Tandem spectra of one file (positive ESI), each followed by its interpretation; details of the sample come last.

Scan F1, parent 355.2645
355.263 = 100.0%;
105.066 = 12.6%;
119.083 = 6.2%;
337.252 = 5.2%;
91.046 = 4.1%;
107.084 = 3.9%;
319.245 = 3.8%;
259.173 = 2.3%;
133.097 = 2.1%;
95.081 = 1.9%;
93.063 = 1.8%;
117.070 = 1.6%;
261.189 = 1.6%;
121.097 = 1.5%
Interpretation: Ion formula probably C24H35O2+. Another ion of the same compound would help confirm this. tR 16.5 min.

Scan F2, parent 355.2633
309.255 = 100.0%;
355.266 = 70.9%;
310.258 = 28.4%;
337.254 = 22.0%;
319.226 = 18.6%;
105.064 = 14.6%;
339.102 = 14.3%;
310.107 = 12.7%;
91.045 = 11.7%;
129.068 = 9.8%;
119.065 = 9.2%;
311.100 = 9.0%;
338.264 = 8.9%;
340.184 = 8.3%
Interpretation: Ion formula probably C24H35O2+. Another ion of the same compound would help confirm this. Estimated probability 0.64. tR 16.2 min.
Peak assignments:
  m/z 309.255 C23H33+ loss of CH2O2
  m/z 337.254 C24H33O+ loss of H2O
  m/z 355.266 precursor

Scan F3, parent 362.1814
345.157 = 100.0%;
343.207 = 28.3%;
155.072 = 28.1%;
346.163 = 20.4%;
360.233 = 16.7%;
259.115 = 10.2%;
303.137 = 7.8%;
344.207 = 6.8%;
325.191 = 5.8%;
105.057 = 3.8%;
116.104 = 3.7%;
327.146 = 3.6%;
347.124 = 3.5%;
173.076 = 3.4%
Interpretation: No annotation. tR 16.2 min.

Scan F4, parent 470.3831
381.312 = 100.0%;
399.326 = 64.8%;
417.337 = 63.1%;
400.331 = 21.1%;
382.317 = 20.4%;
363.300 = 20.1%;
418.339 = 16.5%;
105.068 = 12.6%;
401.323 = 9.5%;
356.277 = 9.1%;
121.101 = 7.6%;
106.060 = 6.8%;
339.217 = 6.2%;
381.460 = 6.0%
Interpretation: Ion formula probably C27H52NO5+. Likely class: Steroids and steroid derivatives. Estimated probability 0.88. tR 17.1 min.
Peak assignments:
  m/z 121.101 C9H13+
  m/z 356.277 C20H38NO4+
  m/z 381.312 C27H41O+ loss of H11NO4
  m/z 399.326 C27H43O2+ loss of H9NO3
  m/z 401.323 C23H45O5+ loss of C4H7N
  m/z 417.337 C27H45O3+ loss of 2 H2O + NH3

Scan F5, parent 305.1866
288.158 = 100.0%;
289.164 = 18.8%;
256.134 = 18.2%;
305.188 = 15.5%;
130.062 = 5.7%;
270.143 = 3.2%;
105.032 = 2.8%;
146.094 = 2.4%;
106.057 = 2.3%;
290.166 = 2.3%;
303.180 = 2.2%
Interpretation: Formula candidates: C17H25N2O3+ 0.88. The first would be C17H24N2O3 as [M+H]+. If C17H25N2O3+: fragment formulas: 288.158 C17H22NO3+, 256.134 C16H18NO2+. Losses from the precursor: NH3 to 288.158. tR 16.1 min.

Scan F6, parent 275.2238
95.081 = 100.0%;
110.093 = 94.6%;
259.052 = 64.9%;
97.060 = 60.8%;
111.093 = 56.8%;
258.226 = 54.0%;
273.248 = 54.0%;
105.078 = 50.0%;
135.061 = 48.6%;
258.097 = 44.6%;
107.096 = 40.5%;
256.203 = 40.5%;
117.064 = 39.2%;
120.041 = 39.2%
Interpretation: By mass alone: 111.093 C6H11N2+. tR 16.4 min.

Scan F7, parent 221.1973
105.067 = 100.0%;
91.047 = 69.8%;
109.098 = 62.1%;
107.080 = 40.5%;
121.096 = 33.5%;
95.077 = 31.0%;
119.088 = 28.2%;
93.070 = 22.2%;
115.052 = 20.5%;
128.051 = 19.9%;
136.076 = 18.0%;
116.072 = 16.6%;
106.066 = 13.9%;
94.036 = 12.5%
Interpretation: By mass alone: 121.096 C4H13N2O2+, 107.080 C3H11N2O2+. tR 17.0 min.

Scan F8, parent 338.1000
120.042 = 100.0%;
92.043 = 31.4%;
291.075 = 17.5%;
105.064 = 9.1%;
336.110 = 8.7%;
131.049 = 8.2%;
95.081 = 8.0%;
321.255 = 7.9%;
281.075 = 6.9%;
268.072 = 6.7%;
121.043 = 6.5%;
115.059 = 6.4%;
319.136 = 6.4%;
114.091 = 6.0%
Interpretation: By mass alone: 105.064 C3H9N2O2+. tR 17.1 min.

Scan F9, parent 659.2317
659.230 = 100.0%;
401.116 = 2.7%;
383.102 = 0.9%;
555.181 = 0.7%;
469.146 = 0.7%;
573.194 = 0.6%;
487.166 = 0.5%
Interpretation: Ion formula C28H44KO15+; adduct and structure open. Likely class: Carboxylic acids and derivatives. Another ion of the same compound would help confirm this. Estimated probability 0.92. tR 17.0 min.
Peak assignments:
  m/z 469.146 C20H30KO10+
  m/z 555.181 C24H36KO12+
  m/z 573.194 C24H38KO13+ loss of C4H6O2
  m/z 659.230 precursor

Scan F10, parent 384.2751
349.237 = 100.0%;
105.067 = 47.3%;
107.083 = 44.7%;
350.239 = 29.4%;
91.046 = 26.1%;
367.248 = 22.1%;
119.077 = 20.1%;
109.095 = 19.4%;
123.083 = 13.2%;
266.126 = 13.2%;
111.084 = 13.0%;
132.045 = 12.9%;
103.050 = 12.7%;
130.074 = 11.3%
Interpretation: Ion formula probably C21H38NO5+. Much of the strong signal is not assigned to this ion. tR 16.8 min.

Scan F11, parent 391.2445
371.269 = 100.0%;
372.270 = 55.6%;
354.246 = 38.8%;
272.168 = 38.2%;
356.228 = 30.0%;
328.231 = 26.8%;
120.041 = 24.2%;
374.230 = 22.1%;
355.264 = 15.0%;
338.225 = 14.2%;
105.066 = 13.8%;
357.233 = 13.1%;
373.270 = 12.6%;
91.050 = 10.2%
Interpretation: Losses from the precursor: HCl to 355.264. tR 16.0 min.

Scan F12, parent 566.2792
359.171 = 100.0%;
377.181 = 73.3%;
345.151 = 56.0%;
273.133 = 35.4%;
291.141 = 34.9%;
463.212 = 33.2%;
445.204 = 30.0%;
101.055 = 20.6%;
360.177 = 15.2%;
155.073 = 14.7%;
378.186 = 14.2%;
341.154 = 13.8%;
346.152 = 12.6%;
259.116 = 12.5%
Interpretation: Formula candidates: C32H40NO8+ 0.09. tR 16.6 min.

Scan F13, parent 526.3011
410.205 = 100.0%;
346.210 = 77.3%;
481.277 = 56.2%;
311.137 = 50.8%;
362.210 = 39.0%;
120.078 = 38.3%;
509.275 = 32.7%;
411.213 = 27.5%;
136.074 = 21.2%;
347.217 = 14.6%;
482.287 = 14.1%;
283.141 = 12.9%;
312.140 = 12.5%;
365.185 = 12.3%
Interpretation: Losses from the precursor: NH3 to 509.275, CH3NO to 481.277. tR 17.1 min.

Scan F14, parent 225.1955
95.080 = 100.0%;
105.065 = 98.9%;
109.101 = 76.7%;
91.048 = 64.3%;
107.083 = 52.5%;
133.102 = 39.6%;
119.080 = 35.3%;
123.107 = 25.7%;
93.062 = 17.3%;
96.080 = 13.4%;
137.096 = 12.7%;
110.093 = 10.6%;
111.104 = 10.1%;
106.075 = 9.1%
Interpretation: No confident match or formula. tR 16.4 min.

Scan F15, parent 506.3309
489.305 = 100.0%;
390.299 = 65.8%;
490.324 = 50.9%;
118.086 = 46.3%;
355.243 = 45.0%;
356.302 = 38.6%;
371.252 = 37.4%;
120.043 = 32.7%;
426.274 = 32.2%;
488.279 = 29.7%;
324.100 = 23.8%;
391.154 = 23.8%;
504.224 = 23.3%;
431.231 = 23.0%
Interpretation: Losses from the precursor: NH3 to 489.305. By mass alone: 118.086 C5H12NO2+. tR 16.1 min.

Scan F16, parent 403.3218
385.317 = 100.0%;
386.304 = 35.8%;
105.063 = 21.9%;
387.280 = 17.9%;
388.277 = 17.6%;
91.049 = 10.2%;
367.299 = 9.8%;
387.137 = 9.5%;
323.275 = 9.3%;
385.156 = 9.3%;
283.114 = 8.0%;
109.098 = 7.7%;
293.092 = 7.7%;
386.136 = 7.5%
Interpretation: Ion formula probably C26H43O3+. The call may need more than this one scan. tR 16.0 min.

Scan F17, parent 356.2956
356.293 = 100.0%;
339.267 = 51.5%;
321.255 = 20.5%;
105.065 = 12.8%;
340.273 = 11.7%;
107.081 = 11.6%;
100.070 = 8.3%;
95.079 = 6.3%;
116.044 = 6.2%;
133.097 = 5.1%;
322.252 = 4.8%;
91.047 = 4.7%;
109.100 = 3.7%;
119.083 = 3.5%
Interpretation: Ion formula probably C24H38NO+. Estimated probability 0.75. tR 17.1 min.
Peak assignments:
  m/z 109.100 C8H13+
  m/z 321.255 C24H33+ loss of H2O + NH3
  m/z 322.252 C23H32N+ loss of CH6O
  m/z 339.267 C24H35O+ loss of NH3
  m/z 356.293 precursor

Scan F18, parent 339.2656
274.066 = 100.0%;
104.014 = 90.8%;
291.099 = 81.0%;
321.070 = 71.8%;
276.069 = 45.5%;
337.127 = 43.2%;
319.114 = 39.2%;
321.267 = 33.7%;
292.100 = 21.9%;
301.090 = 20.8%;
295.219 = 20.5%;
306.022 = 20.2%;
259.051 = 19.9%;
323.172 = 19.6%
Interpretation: No annotation. tR 17.2 min.

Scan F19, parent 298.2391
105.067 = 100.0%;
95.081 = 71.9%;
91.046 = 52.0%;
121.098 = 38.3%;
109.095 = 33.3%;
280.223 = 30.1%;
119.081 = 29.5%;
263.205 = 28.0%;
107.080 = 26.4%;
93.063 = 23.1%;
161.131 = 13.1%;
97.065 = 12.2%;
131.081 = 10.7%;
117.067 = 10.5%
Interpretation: No confident match or formula. tR 16.2 min.

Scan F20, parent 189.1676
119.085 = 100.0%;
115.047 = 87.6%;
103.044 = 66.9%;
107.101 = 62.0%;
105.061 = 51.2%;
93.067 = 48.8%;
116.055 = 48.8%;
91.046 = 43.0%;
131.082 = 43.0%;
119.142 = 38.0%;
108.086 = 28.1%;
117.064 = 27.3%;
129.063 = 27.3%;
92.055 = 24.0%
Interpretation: No confident match or formula. tR 16.4 min.

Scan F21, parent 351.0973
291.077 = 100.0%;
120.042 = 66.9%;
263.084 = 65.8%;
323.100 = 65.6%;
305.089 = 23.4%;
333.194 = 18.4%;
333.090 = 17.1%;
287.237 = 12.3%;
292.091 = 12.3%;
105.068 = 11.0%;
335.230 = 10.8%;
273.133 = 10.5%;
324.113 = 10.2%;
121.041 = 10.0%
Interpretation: Formula candidates: C19H15N2O5+ 0.53; C17H17F2N2O2S+ 0.10; C15H21NaO6P+ 0.10. The first would be C19H14N2O5 as [M+H]+. If C19H15N2O5+: fragments: 333.090 C19H13N2O4+, 323.100 C18H15N2O4+, 305.089 C18H13N2O3+, 291.077 C17H11N2O3+, 263.084 C16H11N2O2+, 121.041 C6H5N2O+. Losses from the precursor: CO to 323.100, CH2O2 to 305.089, C2H4O2 to 291.077. tR 17.3 min.

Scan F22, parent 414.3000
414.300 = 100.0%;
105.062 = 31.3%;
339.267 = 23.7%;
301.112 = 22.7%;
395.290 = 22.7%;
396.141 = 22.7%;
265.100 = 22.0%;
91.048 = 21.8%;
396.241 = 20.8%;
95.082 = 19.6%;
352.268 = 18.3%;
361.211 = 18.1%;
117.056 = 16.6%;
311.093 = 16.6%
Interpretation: Ion formula probably C26H40NO3+. This scan alone may not settle the call. Much of the strong signal is not assigned to this ion. tR 16.9 min.

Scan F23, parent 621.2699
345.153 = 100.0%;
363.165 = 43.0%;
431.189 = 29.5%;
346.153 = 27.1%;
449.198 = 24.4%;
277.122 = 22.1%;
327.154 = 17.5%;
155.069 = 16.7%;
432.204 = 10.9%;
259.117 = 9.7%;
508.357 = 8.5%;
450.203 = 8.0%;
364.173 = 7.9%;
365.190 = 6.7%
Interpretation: Ion formula probably C28H45O15+. Another ion of the same compound would help confirm this. Estimated probability 0.74. tR 16.9 min.
Peak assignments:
  m/z 155.069 C8H11O3+
  m/z 259.117 C12H19O6+
  m/z 277.122 C19H17O2+
  m/z 345.153 C16H25O8+
  m/z 363.165 C16H27O9+
  m/z 431.189 C20H31O10+
  m/z 449.198 C20H33O11+

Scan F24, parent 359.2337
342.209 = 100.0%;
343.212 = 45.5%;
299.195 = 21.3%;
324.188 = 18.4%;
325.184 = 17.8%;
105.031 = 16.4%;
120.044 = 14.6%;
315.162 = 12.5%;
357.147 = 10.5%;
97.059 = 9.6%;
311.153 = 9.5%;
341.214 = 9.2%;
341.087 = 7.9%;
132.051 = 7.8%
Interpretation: Formula candidates: C21H31N2O3+ 0.66. The first would be C21H30N2O3 as [M+H]+. If C21H31N2O3+: fragment formulas: 342.209 C21H28NO3+, 120.044 C7H6NO+, 105.031 C2H5N2O3+. Losses from the precursor: NH3 to 342.209. tR 16.3 min.

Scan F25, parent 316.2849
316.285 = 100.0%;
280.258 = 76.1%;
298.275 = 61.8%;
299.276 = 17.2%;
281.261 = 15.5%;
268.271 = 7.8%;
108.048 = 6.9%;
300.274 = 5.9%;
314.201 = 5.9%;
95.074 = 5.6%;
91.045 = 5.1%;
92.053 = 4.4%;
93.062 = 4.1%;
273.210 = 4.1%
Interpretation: Ion formula probably C18H38NO3+. tR 17.0 min.

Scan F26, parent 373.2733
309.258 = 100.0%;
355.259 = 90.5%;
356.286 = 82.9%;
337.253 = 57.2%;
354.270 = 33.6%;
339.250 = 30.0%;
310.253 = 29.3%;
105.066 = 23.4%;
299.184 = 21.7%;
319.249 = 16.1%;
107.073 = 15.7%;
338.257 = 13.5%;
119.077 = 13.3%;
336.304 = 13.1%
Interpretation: Ion formula probably C24H37O3+. tR 16.1 min.

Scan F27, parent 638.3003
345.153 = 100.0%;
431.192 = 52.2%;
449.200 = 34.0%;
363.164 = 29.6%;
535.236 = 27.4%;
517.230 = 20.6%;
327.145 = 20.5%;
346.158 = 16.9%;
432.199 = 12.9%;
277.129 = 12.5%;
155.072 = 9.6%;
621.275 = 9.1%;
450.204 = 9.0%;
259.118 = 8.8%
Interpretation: Likely CC(O)CC(=O)OC(C)CC(=O)OC(C)CC(=O)OC(C)CC(=O)OC(C)CC(=O)OC(C)CC(=O)OC(C)CC(=O)O (C28H44O15, [M+NH4]+). Likely class: Carboxylic acids and derivatives. Estimated probability 0.74. tR 16.9 min.
Structure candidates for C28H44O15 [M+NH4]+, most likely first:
  CC(O)CC(=O)OC(C)CC(=O)OC(C)CC(=O)OC(C)CC(=O)OC(C)CC(=O)OC(C)CC(=O)OC(C)CC(=O)O, p=0.74
  none of these, p=0.26
Peak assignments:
  m/z 155.072 C8H11O3+
  m/z 259.118 C12H19O6+
  m/z 277.129 C12H21O7+
  m/z 327.145 C16H23O7+
  m/z 363.164 C16H27O9+
  m/z 431.192 C20H31O10+
  m/z 449.200 C20H33O11+
  m/z 517.230 C24H37O12+
  m/z 535.236 C24H39O13+
  m/z 621.275 C28H45O15+ loss of NH3

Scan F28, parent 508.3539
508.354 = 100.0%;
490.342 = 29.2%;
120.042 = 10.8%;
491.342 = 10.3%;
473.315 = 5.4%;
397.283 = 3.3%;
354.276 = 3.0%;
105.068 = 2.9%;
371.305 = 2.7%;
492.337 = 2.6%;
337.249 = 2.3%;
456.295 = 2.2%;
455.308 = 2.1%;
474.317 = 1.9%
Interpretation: Losses from the precursor: H2O to 490.342, H2O + NH3 to 473.315. tR 16.8 min.

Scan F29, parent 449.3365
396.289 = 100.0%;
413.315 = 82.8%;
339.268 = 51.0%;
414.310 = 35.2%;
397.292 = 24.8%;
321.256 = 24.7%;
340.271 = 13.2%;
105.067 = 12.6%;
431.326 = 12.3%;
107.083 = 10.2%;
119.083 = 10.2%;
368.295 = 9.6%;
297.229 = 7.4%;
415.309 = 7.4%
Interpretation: Ion C26H45N2O4+, likely [M+H]+ of C26H44N2O4; structure open. Estimated probability 0.76. tR 16.3 min.
Peak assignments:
  m/z 105.067 C3H9N2O2+
  m/z 107.083 C3H11N2O2+
  m/z 119.083 C4H11N2O2+
  m/z 368.295 C25H38NO+ loss of CH7NO3
  m/z 396.289 C26H38NO2+ loss of 2 H2O + NH3
  m/z 413.315 C26H41N2O2+ loss of 2 H2O
  m/z 431.326 C26H43N2O3+ loss of H2O

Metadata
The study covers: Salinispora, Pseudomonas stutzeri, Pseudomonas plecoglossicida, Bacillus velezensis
Instrument: micrOTOF-Q II
Preparation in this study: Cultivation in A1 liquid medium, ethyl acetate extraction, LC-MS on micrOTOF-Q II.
Run details: extract: ethyl acetate; medium: A1 liquid medium; material: culture extract
Project: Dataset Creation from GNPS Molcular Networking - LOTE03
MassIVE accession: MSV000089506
